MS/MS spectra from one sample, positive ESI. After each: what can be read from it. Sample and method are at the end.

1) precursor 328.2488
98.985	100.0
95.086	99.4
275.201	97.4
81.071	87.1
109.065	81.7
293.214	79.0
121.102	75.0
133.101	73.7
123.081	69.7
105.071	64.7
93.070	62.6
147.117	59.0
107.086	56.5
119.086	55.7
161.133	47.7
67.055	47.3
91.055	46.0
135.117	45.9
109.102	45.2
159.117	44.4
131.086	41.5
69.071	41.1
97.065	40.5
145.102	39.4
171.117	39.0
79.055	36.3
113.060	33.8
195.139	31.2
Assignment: C18H34NO4+; most likely C18H30O4 as [M+NH4]+. No structure assigned. (p = 0.96). Observed at 964 s.
Peaks: 275.201: C18H27O2+; 195.139: C12H19O2+; 171.117: C13H15+; 161.133: C12H17+; 159.117: C12H15+; 147.117: C11H15+; 145.102: C11H13+; 135.117: C10H15+; 133.101: C10H13+; 131.086: C10H11+; 123.081: C8H11O+; 121.102: C9H13+; 119.086: C9H11+; 113.060: C6H9O2+; 109.102: C8H13+; 109.065: C7H9O+; 107.086: C8H11+; 105.071: C8H9+; 97.065: C6H9O+; 95.086: C7H11+; 93.070: C7H9+; 91.055: C7H7+; 81.071: C6H9+; 79.055: C6H7+; 69.071: C5H9+; 67.055: C5H7+

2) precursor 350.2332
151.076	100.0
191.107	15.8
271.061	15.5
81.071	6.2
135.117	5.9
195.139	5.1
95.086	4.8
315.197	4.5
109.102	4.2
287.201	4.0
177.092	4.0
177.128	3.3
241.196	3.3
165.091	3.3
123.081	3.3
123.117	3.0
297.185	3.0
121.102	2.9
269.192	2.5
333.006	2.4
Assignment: [M+NH4]+ of C20H28O4; a weak lead is 7'-carboxy-gamma-tocotrienol, CC(=CCCC1(C)CCc2cc(O)c(C)c(C)c2O1)CCC(=O)O or something close to it. (p = 0.52). Observed at 967 s.
Candidates for C20H28O4 [M+NH4]+, with the chance of each: 0.38 7'-carboxy-gamma-tocotrienol, CC(=CCCC1(C)CCc2cc(O)c(C)c(C)c2O1)CCC(=O)O; 0.62 something else
Peaks: 315.197: C20H27O3+; 287.201: C19H27O2+; 195.139: C12H19O2+; 191.107: C12H15O2+; 151.076: C9H11O2+; 135.117: C10H15+; 109.102: C8H13+; 95.086: C7H11+; 81.071: C6H9+

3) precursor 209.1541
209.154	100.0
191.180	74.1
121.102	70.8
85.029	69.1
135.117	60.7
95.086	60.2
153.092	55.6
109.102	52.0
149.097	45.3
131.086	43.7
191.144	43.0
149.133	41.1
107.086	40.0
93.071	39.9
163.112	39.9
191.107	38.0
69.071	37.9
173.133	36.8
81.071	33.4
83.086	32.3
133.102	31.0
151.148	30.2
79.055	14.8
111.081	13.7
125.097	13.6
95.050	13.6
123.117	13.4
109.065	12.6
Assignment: Ion formula C13H21O2+; adduct and structure open. (p = 1.00). Observed at 979 s.
Peaks: 209.154: C13H21O2+ (precursor); 191.144: C13H19O+; 173.133: C13H17+; 163.112: C11H15O+; 153.092: C9H13O2+; 151.148: C11H19+; 149.133: C11H17+; 149.097: C10H13O+; 135.117: C10H15+; 133.102: C10H13+; 131.086: C10H11+; 125.097: C8H13O+; 123.117: C9H15+; 121.102: C9H13+; 111.081: C7H11O+; 109.102: C8H13+; 109.065: C7H9O+; 107.086: C8H11+; 95.086: C7H11+; 95.050: C6H7O+; 93.071: C7H9+; 85.029: C4H5O2+; 83.086: C6H11+; 81.071: C6H9+; 79.055: C6H7+; 69.071: C5H9+

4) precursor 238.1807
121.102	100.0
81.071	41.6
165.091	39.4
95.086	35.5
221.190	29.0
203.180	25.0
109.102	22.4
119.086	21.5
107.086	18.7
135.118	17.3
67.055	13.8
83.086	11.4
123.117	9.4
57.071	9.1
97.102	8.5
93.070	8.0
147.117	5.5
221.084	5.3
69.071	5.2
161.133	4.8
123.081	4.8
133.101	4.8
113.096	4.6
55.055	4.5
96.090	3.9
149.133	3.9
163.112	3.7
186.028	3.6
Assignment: C14H24NO2+; most likely C14H20O2 as [M+NH4]+. No structure assigned. (p = 0.82). Observed at 982 s.
Peaks: 165.091: C10H13O2+; 161.133: C12H17+; 147.117: C11H15+; 135.118: C10H15+; 133.101: C10H13+; 123.117: C9H15+; 123.081: C8H11O+; 121.102: C9H13+; 119.086: C9H11+; 113.096: C7H13O+; 109.102: C8H13+; 107.086: C8H11+; 97.102: C7H13+; 95.086: C7H11+; 93.070: C7H9+; 83.086: C6H11+; 81.071: C6H9+; 69.071: C5H9+; 67.055: C5H7+; 57.071: C4H9+; 55.055: C4H7+

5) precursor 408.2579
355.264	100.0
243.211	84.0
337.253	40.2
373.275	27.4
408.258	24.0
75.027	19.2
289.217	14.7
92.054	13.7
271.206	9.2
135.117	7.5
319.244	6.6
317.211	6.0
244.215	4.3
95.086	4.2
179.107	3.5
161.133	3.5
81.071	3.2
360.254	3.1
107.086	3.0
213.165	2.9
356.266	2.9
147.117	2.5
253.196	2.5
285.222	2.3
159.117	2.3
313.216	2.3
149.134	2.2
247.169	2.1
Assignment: Best ion formula, uncertain: C23H38NO3S+. Observed at 992 s.

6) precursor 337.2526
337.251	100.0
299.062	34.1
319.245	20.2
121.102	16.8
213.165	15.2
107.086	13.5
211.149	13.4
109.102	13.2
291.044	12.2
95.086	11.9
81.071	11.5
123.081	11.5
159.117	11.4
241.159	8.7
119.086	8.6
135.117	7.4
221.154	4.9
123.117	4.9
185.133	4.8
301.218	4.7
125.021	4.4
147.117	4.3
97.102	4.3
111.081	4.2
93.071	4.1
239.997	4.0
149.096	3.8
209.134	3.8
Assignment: Low-mass fragments fit 159.117 C12H15+, 147.117 C11H15+, 135.117 C10H15+, 123.117 C9H15+, 123.081 C8H11O+, 121.102 C9H13+, 119.086 C9H11+, 111.081 C7H11O+, 109.102 C8H13+, 107.086 C8H11+, 97.102 C7H13+, 95.086 C7H11+, 93.071 C7H9+, 81.071 C6H9+. No confident formula. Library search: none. Observed at 997 s.

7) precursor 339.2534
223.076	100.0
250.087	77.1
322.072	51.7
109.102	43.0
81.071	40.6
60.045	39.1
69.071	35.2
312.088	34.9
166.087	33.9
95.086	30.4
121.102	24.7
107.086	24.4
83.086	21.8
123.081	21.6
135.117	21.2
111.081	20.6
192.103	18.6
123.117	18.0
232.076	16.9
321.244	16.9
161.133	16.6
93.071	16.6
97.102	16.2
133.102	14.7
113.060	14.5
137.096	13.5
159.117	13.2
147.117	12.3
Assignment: Ion formula C20H35O4+; adduct and structure open. (p = 1.00). Observed at 1002 s.
Peaks: 321.244: C20H33O3+; 161.133: C12H17+; 159.117: C12H15+; 147.117: C11H15+; 137.096: C9H13O+; 135.117: C10H15+; 133.102: C10H13+; 123.117: C9H15+; 123.081: C8H11O+; 121.102: C9H13+; 113.060: C6H9O2+; 111.081: C7H11O+; 109.102: C8H13+; 107.086: C8H11+; 97.102: C7H13+; 95.086: C7H11+; 93.071: C7H9+; 83.086: C6H11+; 81.071: C6H9+; 69.071: C5H9+

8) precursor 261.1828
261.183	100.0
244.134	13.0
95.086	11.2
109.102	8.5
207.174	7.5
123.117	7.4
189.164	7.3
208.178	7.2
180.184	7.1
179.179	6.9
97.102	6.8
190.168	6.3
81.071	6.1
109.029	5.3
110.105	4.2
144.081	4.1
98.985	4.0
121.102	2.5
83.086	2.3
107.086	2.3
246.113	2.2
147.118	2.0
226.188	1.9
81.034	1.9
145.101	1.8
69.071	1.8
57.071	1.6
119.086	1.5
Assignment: Ion formula C15H26NaO2+; adduct and structure open. This ion alone may not settle the call. (p = 0.93). Observed at 1003 s.
Peaks: 261.183: C15H26NaO2+ (precursor); 189.164: C14H21+; 179.179: C13H23+; 147.118: C11H15+; 123.117: C9H15+; 121.102: C9H13+; 119.086: C9H11+; 109.102: C8H13+; 107.086: C8H11+; 97.102: C7H13+; 95.086: C7H11+; 83.086: C6H11+; 81.071: C6H9+; 81.034: C5H5O+; 69.071: C5H9+; 57.071: C4H9+

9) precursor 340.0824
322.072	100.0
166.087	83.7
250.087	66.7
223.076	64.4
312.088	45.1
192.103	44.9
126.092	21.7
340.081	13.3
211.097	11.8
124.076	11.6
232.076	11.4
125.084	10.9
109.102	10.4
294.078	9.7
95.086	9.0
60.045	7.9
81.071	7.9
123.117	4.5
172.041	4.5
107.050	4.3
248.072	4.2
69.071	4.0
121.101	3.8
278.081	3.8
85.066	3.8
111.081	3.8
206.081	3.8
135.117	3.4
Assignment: C18H14NO6+; most likely C18H13NO6 as [M+H]+. No structure assigned. (p = 0.80). Observed at 1005 s.
Candidates for C18H13NO6 [M+H]+, with the chance of each: 0.18 O=C(O)c1ccc2c(c1)C(=O)N(C(Cc1ccccc1)C(=O)O)C2=O; 0.10 3,4-bis(4-hydroxyphenyl)-1H-pyrrole-2,5-dicarboxylic acid, O=C(O)c1[nH]c(C(=O)O)c(-c2ccc(O)cc2)c1-c1ccc(O)cc1; 0.72 something else
Peaks: 340.081: C18H14NO6+ (precursor); 322.072: C18H12NO5+; 312.088: C17H14NO5+; 294.078: C17H12NO4+; 250.087: C16H12NO2+; 248.072: C16H10NO2+; 232.076: C16H10NO+; 223.076: C15H11O2+; 172.041: C10H6NO2+; 107.050: C7H7O+; 60.045: C2H6NO+

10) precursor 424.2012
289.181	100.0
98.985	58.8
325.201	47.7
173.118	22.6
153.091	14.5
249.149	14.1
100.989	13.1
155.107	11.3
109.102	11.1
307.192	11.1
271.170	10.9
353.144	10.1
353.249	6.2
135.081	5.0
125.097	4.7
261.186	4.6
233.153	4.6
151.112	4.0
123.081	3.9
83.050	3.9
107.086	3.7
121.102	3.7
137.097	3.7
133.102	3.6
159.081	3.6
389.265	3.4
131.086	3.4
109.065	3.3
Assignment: Low-mass fragments fit 109.102 C8H13+. Formula candidates: C20H31N3O5P+ (score 0.13, explains 92%). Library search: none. Observed at 1014 s.

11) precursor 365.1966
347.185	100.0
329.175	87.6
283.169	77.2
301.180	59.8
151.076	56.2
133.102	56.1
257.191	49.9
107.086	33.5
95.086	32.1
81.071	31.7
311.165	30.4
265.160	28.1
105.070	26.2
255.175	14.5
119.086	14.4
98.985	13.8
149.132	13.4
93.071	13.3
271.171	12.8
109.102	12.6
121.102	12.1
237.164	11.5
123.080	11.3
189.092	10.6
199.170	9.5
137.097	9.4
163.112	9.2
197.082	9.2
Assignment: C20H29O6+; most likely C20H28O6 as [M+H]+. No structure assigned. Class: Prenol lipids. (p = 0.89). Observed at 1021 s.
Peaks: 329.175: C20H25O4+; 311.165: C20H23O3+; 301.180: C19H25O3+; 283.169: C19H23O2+; 271.171: C18H23O2+; 265.160: C19H21O+; 257.191: C18H25O+; 255.175: C18H23O+; 237.164: C18H21+; 199.170: C12H23O2+; 197.082: C10H13O4+; 189.092: C12H13O2+; 163.112: C11H15O+; 151.076: C9H11O2+; 149.132: C11H17+; 137.097: C9H13O+; 133.102: C10H13+; 123.080: C8H11O+; 121.102: C9H13+; 119.086: C9H11+; 109.102: C8H13+; 107.086: C8H11+; 105.070: C8H9+; 95.086: C7H11+; 93.071: C7H9+; 81.071: C6H9+

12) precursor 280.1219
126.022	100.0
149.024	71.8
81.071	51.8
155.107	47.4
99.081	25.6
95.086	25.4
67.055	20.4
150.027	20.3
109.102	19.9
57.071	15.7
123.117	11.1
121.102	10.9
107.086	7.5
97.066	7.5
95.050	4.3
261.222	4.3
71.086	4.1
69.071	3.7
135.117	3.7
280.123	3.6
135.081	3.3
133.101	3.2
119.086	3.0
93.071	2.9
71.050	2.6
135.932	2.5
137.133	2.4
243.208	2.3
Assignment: Formula candidates: C11H22NO5S+ (score 0.78, explains 92%). If right, neutral C11H21NO5S, [M+H]+. If C11H22NO5S+: fragments: 155.107 C9H15O2+, 149.024 C8H5O3+, 126.022 C2H8NO3S+, 123.117 C9H15+, 121.102 C9H13+, 109.102 C8H13+, 107.086 C8H11+, 99.081 C6H11O+, 97.066 C6H9O+, 95.086 C7H11+, 95.050 C6H7O+, 81.071 C6H9+, 71.086 C5H11+, 67.055 C5H7+, 57.071 C4H9+. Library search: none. Observed at 1029 s.

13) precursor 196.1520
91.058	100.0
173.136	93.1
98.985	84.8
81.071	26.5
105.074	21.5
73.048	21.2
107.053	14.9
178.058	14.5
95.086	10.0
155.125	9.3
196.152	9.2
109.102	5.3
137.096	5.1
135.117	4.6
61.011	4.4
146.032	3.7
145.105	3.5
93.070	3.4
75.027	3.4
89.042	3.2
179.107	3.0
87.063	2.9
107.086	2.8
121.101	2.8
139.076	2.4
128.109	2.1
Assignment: No confident formula. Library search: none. Observed at 1036 s.

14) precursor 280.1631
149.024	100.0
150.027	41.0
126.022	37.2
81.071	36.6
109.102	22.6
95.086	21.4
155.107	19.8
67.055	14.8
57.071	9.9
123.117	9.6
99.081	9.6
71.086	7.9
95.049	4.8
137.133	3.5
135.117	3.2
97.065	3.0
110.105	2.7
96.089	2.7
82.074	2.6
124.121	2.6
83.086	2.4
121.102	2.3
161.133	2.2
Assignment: C16H23O4+; most likely C16H22O4 as [M+H]+. No structure assigned. What was isolated is the M+1 isotope of that ion. (p = 0.91). Observed at 1037 s.

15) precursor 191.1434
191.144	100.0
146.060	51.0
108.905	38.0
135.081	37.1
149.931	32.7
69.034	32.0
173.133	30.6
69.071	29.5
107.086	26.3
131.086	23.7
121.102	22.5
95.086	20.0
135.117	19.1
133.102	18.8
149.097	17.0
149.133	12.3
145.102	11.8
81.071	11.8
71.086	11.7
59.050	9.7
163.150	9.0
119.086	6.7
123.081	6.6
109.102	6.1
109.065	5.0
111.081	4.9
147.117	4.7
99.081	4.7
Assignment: Ion formula C13H19O+; adduct and structure open. This scan alone may not settle the call. (p = 0.91). Observed at 1038 s.
Candidates for C13H18O [M+H]+, with the chance of each: 0.15 4-(2,6,6-trimethylcyclohex-2-en-1-ylidene)but-3-en-2-one, CC(=O)C=C=C1C(C)=CCCC1(C)C; 0.11 Damascenone, CC=CC(=O)C1=C(C)C=CCC1(C)C; 0.74 something else
Peaks: 191.144: C13H19O+ (precursor); 173.133: C13H17+; 163.150: C12H19+; 149.133: C11H17+; 149.097: C10H13O+; 147.117: C11H15+; 145.102: C11H13+; 135.117: C10H15+; 135.081: C9H11O+; 133.102: C10H13+; 131.086: C10H11+; 123.081: C8H11O+; 121.102: C9H13+; 119.086: C9H11+; 111.081: C7H11O+; 109.102: C8H13+; 109.065: C7H9O+; 107.086: C8H11+; 99.081: C6H11O+; 95.086: C7H11+; 81.071: C6H9+; 71.086: C5H11+; 69.071: C5H9+; 69.034: C4H5O+; 59.050: C3H7O+

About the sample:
Source given for the study: C57BL/6
Instrument: Q-Exactive
Study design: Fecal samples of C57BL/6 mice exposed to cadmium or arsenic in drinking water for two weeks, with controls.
Sample metadata: method: nanoLC Q-Exactive positive DDA
Project: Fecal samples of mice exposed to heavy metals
